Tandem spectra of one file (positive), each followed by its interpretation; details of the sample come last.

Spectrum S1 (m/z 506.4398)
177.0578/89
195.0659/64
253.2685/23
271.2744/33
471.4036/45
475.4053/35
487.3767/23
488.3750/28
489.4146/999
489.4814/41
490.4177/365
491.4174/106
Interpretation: Precursor loses NH3 to 489.4146. Formula candidates: C28H60NO6+, score 0.74. If right, neutral C28H56O6, [M+NH4]+. Under C28H60NO6+: peaks explained: 489.4146 C28H57O6+, 471.4036 C28H55O5+. RT = 1066 s

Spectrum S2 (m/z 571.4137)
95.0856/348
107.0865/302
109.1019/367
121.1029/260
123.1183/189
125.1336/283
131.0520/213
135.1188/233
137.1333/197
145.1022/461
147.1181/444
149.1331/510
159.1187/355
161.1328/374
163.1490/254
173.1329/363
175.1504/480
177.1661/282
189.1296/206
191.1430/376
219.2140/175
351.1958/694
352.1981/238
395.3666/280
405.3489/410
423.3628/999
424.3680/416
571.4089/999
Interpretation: Low-mass fragments fit 163.1490 C12H19+, 149.1331 C11H17+, 137.1333 C10H17+, 125.1336 C9H17+, 123.1183 C9H15+, 109.1019 C8H13+, 107.0865 C8H11+. RT = 1069 s

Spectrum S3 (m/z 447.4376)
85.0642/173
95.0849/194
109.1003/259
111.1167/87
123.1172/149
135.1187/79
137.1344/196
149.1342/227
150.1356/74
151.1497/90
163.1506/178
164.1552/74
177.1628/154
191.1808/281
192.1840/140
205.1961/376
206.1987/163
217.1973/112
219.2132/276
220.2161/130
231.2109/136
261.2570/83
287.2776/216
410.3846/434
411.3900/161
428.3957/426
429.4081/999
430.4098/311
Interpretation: Tentative composition C30H56NO+. The selected precursor is its M+1 isotope peak. RT = 1078 s

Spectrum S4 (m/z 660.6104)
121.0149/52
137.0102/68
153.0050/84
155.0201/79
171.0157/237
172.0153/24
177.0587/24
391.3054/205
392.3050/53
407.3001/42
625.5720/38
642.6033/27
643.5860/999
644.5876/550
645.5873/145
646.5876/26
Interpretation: Precursor loses NH3 to 643.5860. Formula candidates: C39H82NO6+, score 0.77. Under C39H82NO6+: fragments: 644.5876 C38H78NO6+, 643.5860 C39H79O6+, 391.3054 C21H43O6+. RT = 1090 s

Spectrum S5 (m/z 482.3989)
81.0700/168 (C6H9+)
93.0703/117 (C7H9+)
95.0857/257 (C7H11+)
107.0859/250 (C8H11+)
109.1017/460 (C8H13+)
121.1031/354
123.1177/374 (C9H15+)
133.1022/190 (C10H13+)
135.1176/323 (C10H15+)
137.1330/177 (C10H17+)
147.1178/807 (C11H15+)
148.1213/180
149.1337/819 (C11H17+)
161.1322/118 (C12H17+)
163.1507/477
165.1633/130 (C12H21+)
175.1128/397 (C12H15O+)
175.1486/162 (C13H19+)
177.1647/425 (C13H21+)
189.1666/200
191.1786/178 (C14H23+)
193.1236/501 (C12H17O2+)
203.1820/403
217.1968/560 (C16H25+)
273.2591/999 (C20H33+)
274.2624/334
365.3181/134 (C27H41+)
425.3716/149
Interpretation: Ion C32H52NO2+, likely [M+NH4]+ of C32H48O2; structure open. RT = 1090 s

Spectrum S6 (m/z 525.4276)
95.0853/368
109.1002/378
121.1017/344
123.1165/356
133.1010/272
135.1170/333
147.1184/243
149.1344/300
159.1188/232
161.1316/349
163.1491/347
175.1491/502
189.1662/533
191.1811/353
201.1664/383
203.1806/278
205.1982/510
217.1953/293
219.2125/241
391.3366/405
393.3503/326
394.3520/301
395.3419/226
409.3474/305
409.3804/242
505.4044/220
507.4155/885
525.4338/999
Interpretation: Precursor loses H2O to 507.4155. Low-mass fragments fit 163.1491 C12H19+, 135.1170 C10H15+, 121.1017 C9H13+. RT = 1093 s

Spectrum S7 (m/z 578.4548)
81.0697/28
95.0841/62 (C7H11+)
107.0852/33
109.1018/79 (C8H13+)
121.0994/28
123.1179/35
135.1173/49 (C10H15+)
137.1343/44
149.1337/80 (C11H17+)
163.1489/34
177.1654/119 (C13H21+)
191.1804/185 (C14H23+)
192.1836/37
203.1802/106 (C15H23+)
205.1984/137
206.2016/30
217.1959/78 (C16H25+)
219.2121/47 (C16H27+)
231.2121/91 (C17H27+)
245.2251/34
257.2271/34
259.2422/34
271.2445/96 (C20H31+)
285.2571/44 (C21H33+)
409.3835/999 (C30H49+)
410.3867/304
411.3857/32
423.3640/36
Interpretation: Ion C38H60NO3+, likely [M+NH4]+ of C38H56O3; structure open. RT = 1095 s

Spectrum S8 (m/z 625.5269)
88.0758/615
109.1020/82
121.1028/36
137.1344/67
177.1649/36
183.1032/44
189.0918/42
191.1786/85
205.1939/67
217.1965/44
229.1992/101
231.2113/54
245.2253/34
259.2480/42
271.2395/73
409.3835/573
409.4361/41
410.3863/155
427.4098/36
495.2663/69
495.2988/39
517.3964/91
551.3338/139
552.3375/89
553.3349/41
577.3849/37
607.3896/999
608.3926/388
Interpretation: Tentative composition C40H69N2O3+. This ion alone may not settle the call. Some main peaks are unassigned, so the spectrum may be mixed. RT = 1103 s

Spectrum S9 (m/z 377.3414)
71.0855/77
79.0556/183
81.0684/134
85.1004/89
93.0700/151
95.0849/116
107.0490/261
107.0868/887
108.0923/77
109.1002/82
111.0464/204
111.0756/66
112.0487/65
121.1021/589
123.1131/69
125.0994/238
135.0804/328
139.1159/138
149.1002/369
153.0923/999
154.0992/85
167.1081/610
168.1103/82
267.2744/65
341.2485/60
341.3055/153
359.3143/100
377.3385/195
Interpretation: Formula candidates: C25H45O2+, score 0.71. Under C25H45O2+: assigned ions: 167.1081 C10H15O2+, 153.0923 C9H13O2+, 135.0804 C9H11O+, 121.1021 C9H13+, 109.1002 C8H13+, 107.0868 C8H11+, 107.0490 C7H7O+, 95.0849 C7H11+, 93.0700 C7H9+, 85.1004 C6H13+, 81.0684 C6H9+, 79.0556 C6H7+, 71.0855 C5H11+. RT = 1109 s

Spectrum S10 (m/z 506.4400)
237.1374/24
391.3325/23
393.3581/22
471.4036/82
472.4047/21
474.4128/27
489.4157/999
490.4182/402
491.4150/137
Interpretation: Precursor loses NH3 to 489.4157. Formula candidates: C28H60NO6+, score 0.71. If right, neutral C28H56O6, [M+NH4]+. Under C28H60NO6+: peaks explained: 489.4157 C28H57O6+, 471.4036 C28H55O5+. RT = 1110 s

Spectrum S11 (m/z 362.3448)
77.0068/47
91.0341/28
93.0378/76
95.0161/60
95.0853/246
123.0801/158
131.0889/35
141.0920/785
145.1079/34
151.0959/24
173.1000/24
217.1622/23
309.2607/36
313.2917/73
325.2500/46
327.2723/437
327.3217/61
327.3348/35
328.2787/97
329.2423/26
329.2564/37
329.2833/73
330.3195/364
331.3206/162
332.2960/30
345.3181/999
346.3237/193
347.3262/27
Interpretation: Precursor loses NH3 to 345.3181, CH4O to 330.3195. RT = 1111 s

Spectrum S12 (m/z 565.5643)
95.0864/41 (C7H11+)
109.1012/24 (C8H13+)
137.1323/29 (C10H17+)
147.1175/22 (C11H15+)
149.1346/37
161.1326/21 (C12H17+)
191.1808/105 (C14H23+)
203.1816/22
209.0506/39
217.1955/26 (C16H25+)
281.2986/268
282.2829/277
283.2827/34
293.1486/26
299.3071/474 (C18H39N2O+)
300.3107/100
309.3273/235 (C20H41N2+)
310.3134/260 (C20H40NO+)
311.3185/64
327.3389/465 (C20H43N2O+)
328.3395/88
437.4144/37 (C27H53N2O2+)
529.4290/25
547.4382/226
548.4406/120
549.4382/70
550.4571/22
565.5666/999 (precursor)
Interpretation: Ion C36H73N2O2+, likely [M+H]+ of C36H72N2O2; structure open. RT = 1113 s.
Possible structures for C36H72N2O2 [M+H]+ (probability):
- N-[2-(hexadecanoylamino)ethyl]octadecanamide, CCCCCCCCCCCCCCCCCC(=O)NCCNC(=O)CCCCCCCCCCCCCCC, p=0.38
- N-[4-(hexadecanoylamino)butyl]hexadecanamide, CCCCCCCCCCCCCCCC(=O)NCCCCNC(=O)CCCCCCCCCCCCCCC, p=0.16
- N-ethyl-N'-hexadecanoyloctadecanehydrazide, CCCCCCCCCCCCCCCCCC(=O)N(CC)NC(=O)CCCCCCCCCCCCCCC, p=0.04
- not listed, p=0.42

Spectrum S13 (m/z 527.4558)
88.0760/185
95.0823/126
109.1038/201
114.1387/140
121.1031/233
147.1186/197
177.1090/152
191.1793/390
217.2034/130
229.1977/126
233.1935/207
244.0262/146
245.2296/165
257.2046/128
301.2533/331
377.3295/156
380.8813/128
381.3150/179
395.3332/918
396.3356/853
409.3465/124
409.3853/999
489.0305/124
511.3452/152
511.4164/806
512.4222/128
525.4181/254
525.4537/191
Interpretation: The ion is C34H59N2O2+. This ion alone may not settle the call. RT = 1125 s

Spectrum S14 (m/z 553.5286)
82.0762/79
88.0758/999 (C4H10NO+)
89.0769/130
95.0862/70 (C7H11+)
109.1029/154
121.0671/105
135.1222/85
139.0756/220 (C8H11O2+)
149.1315/75 (C11H17+)
163.1505/123
175.1501/76
189.1656/80 (C14H21+)
191.1817/405
191.2083/62
192.1909/69
203.1879/71
285.2632/83
313.2812/140 (C18H37N2O2+)
314.2887/68
395.3734/286
396.3682/157
409.3972/131
495.4802/62 (C32H63O3+)
517.3923/114
518.4079/62
521.4412/62
535.3566/114
551.4415/114
Interpretation: Tentative composition C34H69N2O3+. This ion alone may not settle the call. RT = 1127 s

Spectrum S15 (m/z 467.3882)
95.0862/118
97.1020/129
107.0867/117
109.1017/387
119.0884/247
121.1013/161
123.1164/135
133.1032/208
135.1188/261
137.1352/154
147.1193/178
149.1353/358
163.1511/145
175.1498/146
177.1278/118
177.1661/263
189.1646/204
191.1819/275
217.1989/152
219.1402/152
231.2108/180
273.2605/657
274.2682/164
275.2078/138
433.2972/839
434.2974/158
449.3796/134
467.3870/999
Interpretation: The ion is C32H51O2+. This scan alone may not settle the call. Some main peaks are unassigned, so the spectrum may be mixed. RT = 1129 s

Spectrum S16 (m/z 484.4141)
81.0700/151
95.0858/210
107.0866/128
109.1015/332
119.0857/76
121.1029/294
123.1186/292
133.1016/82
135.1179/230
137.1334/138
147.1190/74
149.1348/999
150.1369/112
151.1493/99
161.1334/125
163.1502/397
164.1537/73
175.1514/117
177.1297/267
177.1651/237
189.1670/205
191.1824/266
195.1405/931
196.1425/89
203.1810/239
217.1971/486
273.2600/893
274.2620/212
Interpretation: Tentative composition C32H54NO2+. Some main peaks are unassigned, so the spectrum may be mixed. RT = 1130 s

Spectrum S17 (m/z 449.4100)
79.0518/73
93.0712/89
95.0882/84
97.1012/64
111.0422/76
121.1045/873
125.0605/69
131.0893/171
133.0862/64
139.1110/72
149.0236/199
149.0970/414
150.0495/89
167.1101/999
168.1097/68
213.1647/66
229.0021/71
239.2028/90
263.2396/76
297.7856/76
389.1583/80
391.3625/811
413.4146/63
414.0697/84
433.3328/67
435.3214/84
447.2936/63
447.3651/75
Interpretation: Low-mass fragments fit 97.1012 C7H13+, 93.0712 C7H9+. RT = 1132 s

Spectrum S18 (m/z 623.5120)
88.0761/463 (C4H10NO+)
93.0685/111 (C7H9+)
107.0493/135 (C7H7O+)
107.0879/131
119.0867/199 (C9H11+)
121.1035/195
123.1181/143 (C9H15+)
137.1343/123
147.1188/165
149.0980/189
149.1342/112
159.1201/122
161.1334/130 (C12H17+)
163.1520/144
175.1214/135 (C11H15N2+)
177.1256/169 (C12H17O+)
177.1678/262
191.1776/203 (C14H23+)
205.1963/117 (C15H25+)
219.2112/128 (C16H27+)
271.2444/267 (C20H31+)
272.2474/234
409.3813/999
410.3878/290
423.3721/260 (C29H47N2+)
441.3730/120 (C30H49O2+)
459.3262/220
517.3939/365
Interpretation: Tentative composition C40H67N2O3+. This ion alone may not settle the call. RT = 1134 s

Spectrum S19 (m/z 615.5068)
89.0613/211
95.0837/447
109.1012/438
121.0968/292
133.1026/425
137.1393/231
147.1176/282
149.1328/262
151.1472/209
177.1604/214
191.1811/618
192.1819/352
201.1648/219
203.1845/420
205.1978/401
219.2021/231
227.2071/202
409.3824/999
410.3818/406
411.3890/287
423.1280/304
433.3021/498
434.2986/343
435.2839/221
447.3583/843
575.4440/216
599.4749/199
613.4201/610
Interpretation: Low-mass fragments fit 149.1328 C11H17+, 89.0613 C4H9O2+. Possible markers: 89.0613 (polyethylene glycol unit). RT = 1136 s

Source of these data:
MS platform: Maxis II q-TOF
Preparation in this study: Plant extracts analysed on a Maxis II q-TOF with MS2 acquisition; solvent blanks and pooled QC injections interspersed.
Run details: run type: pooled QC
Project: Various plant parts
Accession: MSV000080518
